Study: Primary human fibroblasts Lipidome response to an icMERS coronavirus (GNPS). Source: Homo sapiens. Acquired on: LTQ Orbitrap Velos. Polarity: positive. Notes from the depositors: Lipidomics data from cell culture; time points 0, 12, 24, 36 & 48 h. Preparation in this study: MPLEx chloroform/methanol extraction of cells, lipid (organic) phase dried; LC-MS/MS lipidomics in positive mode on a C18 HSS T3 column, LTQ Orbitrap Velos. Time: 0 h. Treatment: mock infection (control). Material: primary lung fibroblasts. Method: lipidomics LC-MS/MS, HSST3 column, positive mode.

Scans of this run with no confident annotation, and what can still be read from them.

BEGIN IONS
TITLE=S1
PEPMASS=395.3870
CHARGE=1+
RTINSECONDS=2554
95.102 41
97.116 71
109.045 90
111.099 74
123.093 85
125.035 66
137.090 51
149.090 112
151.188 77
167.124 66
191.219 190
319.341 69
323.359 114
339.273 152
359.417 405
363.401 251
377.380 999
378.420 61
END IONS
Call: Composition C26H51O2+; not identified further. A better scan would help confirm this.

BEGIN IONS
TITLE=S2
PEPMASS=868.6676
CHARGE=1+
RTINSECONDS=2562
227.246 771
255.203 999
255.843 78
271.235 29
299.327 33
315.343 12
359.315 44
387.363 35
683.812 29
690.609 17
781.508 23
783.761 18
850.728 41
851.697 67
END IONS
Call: Composition C46H94NO13+; not identified further. A better scan would help confirm this. Much of the strong signal is not assigned to this ion.

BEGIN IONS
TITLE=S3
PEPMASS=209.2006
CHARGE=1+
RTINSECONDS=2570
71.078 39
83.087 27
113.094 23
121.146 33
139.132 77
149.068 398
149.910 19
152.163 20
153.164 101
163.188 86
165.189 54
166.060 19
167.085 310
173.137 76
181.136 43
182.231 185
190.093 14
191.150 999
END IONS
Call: Composition C13H25N2+; not identified further. A better scan would help confirm this. Much of the strong signal is not assigned to this ion.
